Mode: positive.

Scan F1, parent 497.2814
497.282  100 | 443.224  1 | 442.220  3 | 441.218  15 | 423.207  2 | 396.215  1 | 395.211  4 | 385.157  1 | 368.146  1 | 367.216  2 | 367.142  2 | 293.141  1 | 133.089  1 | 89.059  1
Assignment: Losses from the precursor: C4H8 to 441.218. Small ions: 89.059 C4H9O2+. Formula: undetermined. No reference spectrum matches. It comes off at 462 s.

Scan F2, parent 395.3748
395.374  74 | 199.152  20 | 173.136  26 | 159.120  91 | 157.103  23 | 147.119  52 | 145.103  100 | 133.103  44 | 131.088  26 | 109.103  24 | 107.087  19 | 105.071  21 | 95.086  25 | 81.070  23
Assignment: Small ions: 109.103 C8H13+, 107.087 C8H11+. Formula: undetermined. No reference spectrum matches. It comes off at 469 s.

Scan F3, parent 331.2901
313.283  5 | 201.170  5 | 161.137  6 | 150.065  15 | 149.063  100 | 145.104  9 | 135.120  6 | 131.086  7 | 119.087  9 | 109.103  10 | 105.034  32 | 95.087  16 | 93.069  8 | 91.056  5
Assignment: Small ions: 109.103 C8H13+, 95.087 C7H11+. Formula: undetermined. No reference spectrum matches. It comes off at 477 s.

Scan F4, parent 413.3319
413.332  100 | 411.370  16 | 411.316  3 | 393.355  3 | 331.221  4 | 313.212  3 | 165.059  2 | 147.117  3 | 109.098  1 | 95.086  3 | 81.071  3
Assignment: Small ions: 95.086 C7H11+, 81.071 C6H9+. Formula: undetermined. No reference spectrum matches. It comes off at 479 s.

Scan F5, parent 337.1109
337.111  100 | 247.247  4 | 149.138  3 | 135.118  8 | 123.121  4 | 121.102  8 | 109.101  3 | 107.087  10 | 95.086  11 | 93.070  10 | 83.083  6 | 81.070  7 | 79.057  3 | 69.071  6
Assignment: Small ions: 149.138 C5H17N4O+, 121.102 C9H13+, 107.087 C8H11+, 69.071 C5H9+. Candidate ion formulas, none certain: C13H21O10+ (72% of fragment height); C19H18N2O2P+ (77% of fragment height). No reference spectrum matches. It comes off at 482 s.

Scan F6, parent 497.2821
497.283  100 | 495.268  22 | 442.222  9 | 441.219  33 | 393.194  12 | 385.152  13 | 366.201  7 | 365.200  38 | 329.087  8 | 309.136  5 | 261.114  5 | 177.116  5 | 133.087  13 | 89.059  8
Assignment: Likely formula C24H40N4O5S ([M+H]+, ion C24H41N4O5S+). This scan alone may not settle the call. It comes off at 488 s.
Peaks:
  497.283 precursor
  441.219 C20H33N4O5S+ (C4H8 lost)
  393.194 C19H29N4O3S+ (C5H12O2 lost)
  385.152 C16H25N4O5S+ (C8H16 lost)
  309.136 C14H21N4O2S+ (C10H20O3 lost)
  177.116 C6H17N4S+
Chance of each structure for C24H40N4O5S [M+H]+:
  Cc1c(C)c(S(=O)(=O)NC(N)=NCCCC(N)C(=O)OC(C)(C)C)c(C)c2c1OC(C)(C)CC2, p=0.35
  Cc1c(C)c(S(=O)(=O)NC(N)=NCCCCNC(=O)OC(C)(C)C)c(C)c2c1OC(C)(C)CC2, p=0.04
  none of these, p=0.61

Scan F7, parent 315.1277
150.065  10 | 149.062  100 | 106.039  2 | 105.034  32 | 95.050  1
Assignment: Tentative composition C18H19O5+. Some main peaks are unassigned, so the spectrum may be mixed. It comes off at 489 s.

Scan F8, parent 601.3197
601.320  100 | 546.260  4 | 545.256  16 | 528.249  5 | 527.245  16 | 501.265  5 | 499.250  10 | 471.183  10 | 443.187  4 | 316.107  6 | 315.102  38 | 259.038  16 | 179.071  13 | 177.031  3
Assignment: Tentative composition C28H51NaO10P+. This scan alone may not settle the call. It comes off at 493 s.

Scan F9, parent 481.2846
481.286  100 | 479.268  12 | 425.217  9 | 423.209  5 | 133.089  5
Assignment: Tentative composition C32H37N2O2+. This scan alone may not settle the call. It comes off at 496 s.

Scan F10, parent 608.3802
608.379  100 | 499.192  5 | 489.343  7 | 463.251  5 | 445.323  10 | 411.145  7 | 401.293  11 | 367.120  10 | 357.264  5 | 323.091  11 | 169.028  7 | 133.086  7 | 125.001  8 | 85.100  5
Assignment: Small ions: 85.100 C6H13+. Formula: undetermined. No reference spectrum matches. It comes off at 501 s.

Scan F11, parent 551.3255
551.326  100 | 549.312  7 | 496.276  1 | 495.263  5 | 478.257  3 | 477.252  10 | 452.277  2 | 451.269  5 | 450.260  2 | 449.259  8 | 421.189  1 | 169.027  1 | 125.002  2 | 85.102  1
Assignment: Likely formula C33H43FN2O4 ([M+H]+, ion C33H44FN2O4+). This scan alone may not settle the call. It comes off at 505 s.
Peaks:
  551.326 precursor
  495.263 C29H36FN2O4+ (C4H8 lost)
  477.252 C29H34FN2O3+ (C4H10O lost)
  421.189 C25H26FN2O3+ (C8H18O lost)
  85.102 C6H13+
Chance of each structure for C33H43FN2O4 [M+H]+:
  Cc1nc2c(cc(C3CCC(C)(C)CC3)n2C)c(-c2cc(F)c3c(c2C)CCCO3)c1C(OC(C)(C)C)C(=O)O, p=0.27
  none of these, p=0.73

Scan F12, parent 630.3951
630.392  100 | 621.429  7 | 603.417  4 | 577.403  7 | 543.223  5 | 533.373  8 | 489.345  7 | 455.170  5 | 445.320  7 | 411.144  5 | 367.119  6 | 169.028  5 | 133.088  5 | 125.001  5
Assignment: Formula: undetermined. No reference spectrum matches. It comes off at 505 s.

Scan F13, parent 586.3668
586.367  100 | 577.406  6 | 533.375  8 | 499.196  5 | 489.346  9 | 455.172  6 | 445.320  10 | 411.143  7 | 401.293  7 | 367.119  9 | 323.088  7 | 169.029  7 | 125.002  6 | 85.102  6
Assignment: Small ions: 85.102 C6H13+. Formula: undetermined. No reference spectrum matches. It comes off at 506 s.

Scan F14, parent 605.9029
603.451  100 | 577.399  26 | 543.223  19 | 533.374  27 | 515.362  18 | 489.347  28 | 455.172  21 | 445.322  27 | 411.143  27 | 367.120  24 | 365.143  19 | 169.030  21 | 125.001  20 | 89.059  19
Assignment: Small ions: 89.059 C4H9O2+. Formula: undetermined. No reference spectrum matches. It comes off at 507 s.

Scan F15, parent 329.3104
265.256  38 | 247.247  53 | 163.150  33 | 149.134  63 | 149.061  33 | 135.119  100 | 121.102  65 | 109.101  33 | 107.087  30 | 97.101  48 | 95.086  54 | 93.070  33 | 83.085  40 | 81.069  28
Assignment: Small ions: 121.102 C9H13+, 107.087 C8H11+, 97.101 C7H13+, 83.085 C6H11+. Formula: undetermined. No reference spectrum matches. It comes off at 508 s.

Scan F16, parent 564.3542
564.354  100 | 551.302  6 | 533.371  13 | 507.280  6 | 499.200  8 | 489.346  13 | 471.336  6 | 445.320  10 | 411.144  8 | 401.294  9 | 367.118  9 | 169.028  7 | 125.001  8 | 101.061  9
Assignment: Formula: undetermined. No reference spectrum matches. It comes off at 509 s.

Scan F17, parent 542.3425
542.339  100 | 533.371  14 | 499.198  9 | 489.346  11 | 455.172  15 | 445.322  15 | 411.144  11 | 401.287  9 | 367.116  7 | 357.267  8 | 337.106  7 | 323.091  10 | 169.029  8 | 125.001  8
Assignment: Formula: undetermined. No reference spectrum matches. It comes off at 510 s.

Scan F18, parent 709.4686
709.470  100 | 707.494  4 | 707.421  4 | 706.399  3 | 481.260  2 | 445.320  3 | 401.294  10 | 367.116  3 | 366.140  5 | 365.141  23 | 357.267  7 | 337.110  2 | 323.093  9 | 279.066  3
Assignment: Candidate ion formulas, none certain: C43H65O8+ (78% of fragment height). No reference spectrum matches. It comes off at 517 s.

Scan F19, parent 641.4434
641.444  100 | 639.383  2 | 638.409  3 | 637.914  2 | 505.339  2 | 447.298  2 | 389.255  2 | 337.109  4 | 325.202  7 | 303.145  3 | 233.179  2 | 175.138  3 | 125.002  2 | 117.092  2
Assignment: Formula: undetermined. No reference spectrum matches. It comes off at 517 s.

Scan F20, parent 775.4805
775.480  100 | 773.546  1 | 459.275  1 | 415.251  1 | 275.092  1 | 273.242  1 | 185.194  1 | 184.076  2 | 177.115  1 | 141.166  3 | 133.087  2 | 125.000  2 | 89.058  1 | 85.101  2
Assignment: Small ions: 141.166 C10H21+, 89.058 C4H9O2+, 85.101 C6H13+. Formula: undetermined. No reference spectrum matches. It comes off at 522 s.

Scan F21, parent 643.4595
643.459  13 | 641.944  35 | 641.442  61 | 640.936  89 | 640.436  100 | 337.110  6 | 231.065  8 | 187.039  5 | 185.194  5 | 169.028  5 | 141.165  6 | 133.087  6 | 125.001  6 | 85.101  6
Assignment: Small ions: 141.165 C10H21+, 85.101 C6H13+. Formula: undetermined. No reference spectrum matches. It comes off at 524 s.

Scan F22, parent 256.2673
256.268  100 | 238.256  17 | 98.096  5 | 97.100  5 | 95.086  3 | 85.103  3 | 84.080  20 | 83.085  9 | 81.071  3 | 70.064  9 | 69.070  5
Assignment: Losses from the precursor: H2O to 238.256. Small ions: 85.103 C6H13+. Formula: undetermined. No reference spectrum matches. It comes off at 524 s.

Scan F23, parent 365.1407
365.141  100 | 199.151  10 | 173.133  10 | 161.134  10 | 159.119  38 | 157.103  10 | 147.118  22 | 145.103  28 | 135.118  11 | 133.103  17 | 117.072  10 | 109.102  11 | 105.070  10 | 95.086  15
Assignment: Tentative composition C22H21O5+. It comes off at 525 s.
Peaks:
  365.141 precursor
  159.119 C12H15+
  157.103 C12H13+
  147.118 C11H15+
  145.103 C11H13+
  135.118 C10H15+
  117.072 C9H9+
  109.102 C8H13+
  105.070 C8H9+
  95.086 C7H11+

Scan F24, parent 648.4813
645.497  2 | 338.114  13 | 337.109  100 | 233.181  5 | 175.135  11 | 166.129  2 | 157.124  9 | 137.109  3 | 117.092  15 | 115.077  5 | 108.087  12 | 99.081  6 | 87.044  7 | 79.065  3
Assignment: Small ions: 157.124 C9H17O2+, 87.044 C4H7O2+. Formula: undetermined. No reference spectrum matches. It comes off at 528 s.

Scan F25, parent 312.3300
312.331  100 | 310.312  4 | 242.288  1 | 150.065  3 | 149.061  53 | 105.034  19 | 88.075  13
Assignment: Ion formula C20H42NO+; adduct and structure open. This scan alone may not settle the call. It comes off at 533 s.

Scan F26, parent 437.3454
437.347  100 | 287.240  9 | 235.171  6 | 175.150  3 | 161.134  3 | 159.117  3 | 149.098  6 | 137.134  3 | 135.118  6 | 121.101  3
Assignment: Ion formula C30H45O2+; adduct and structure open. This scan alone may not settle the call. It comes off at 535 s.
Peaks:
  437.347 precursor
  287.240 C20H31O+ (C10H14O lost)
  235.171 C15H23O2+
  175.150 C13H19+
  161.134 C12H17+
  159.117 C12H15+
  149.098 C10H13O+
  137.134 C10H17+
  135.118 C10H15+
  121.101 C9H13+
Chance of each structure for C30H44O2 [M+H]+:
  CC1CCC2(C)CCC3(C)C(=CC(=O)C4C5(C)C=CC(=O)C(C)(C)C5CCC43C)C2C1C (in silico), p=0.08
  CC1(C)CCC2(C)CCC3(C)C(=CC(=O)C4C5(C)C=CC(=O)C(C)(C)C5CCC43C)C2C1 (in silico), p=0.05
  none of these, p=0.87

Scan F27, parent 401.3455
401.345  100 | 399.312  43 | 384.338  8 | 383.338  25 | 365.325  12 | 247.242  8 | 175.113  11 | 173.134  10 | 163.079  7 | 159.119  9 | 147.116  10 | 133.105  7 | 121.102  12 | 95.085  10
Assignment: Ion formula C27H45O2+; adduct and structure open. This scan alone may not settle the call. It comes off at 536 s.
Peaks:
  401.345 precursor
  365.325 C27H41+ (2 H2O lost)
  247.242 C18H31+ (C9H14O2 lost)
  175.113 C12H15O+
  173.134 C13H17+
  147.116 C11H15+
  121.102 C9H13+
  95.085 C7H11+

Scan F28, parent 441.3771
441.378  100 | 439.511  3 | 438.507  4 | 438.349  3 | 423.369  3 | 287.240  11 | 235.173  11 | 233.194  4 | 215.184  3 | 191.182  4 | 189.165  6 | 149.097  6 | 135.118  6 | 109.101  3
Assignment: [M+H]+ of C30H48O2; best candidate, uncertain: 11-oxo-alpha-amyrin, CC1CCC2(C)CCC3(C)C(=CC(=O)C4C5(C)CCC(O)C(C)(C)C5CCC43C)C2C1C. Class: Prenol lipids. It comes off at 537 s.
Peaks:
  441.378 precursor
  287.240 C20H31O+ (C10H18O lost)
  191.182 C14H23+
  189.165 C14H21+
  149.097 C10H13O+
  135.118 C10H15+
  109.101 C8H13+
Chance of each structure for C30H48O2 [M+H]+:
  11-oxo-alpha-amyrin, CC1CCC2(C)CCC3(C)C(=CC(=O)C4C5(C)CCC(O)C(C)(C)C5CCC43C)C2C1C, p=0.70
  11-oxo-beta-amyrin, CC1(C)CCC2(C)CCC3(C)C(=CC(=O)C4C5(C)CCC(O)C(C)(C)C5CCC43C)C2C1, p=0.16
  none of these, p=0.14

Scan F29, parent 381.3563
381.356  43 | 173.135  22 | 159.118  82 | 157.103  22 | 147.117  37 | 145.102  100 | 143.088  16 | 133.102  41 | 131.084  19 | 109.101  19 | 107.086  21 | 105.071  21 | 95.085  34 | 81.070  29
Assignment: Likely formula C28H48O2 ([M+H-2H2O]+, ion C28H45+). It comes off at 539 s.
Peaks:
  381.356 precursor
  159.118 C12H15+
  157.103 C12H13+
  147.117 C11H15+
  145.102 C11H13+
  133.102 C10H13+
  109.101 C8H13+
  107.086 C8H11+
  105.071 C8H9+
  95.085 C7H11+
  81.070 C6H9+

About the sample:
Sample origin: Homo sapiens
MS platform: maXis
Preparation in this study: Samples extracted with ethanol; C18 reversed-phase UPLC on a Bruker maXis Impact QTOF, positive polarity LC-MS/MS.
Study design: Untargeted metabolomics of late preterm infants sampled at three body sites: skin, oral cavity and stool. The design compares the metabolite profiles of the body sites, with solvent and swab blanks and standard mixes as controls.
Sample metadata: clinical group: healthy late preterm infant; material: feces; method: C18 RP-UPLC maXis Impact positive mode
